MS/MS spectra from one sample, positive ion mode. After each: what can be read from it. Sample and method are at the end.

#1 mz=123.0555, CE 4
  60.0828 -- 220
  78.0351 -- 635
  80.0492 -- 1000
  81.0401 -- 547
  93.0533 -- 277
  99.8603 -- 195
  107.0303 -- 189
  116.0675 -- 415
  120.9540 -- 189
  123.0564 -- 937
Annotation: C6H7N2O+; most likely C6H6N2O as [M+H]+. No structure assigned.

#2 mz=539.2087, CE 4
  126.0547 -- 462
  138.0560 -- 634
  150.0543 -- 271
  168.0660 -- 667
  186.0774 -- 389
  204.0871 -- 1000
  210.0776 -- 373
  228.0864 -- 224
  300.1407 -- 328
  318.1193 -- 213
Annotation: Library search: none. No confident formula. Small ions: 168.0660 C8H10NO3+.

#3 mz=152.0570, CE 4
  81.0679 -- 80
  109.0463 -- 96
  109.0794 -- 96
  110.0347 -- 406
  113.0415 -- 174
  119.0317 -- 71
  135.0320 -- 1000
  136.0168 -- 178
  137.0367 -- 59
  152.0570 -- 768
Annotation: Best ion formula, uncertain: C5H6N5O+. The call may need more than this one scan.
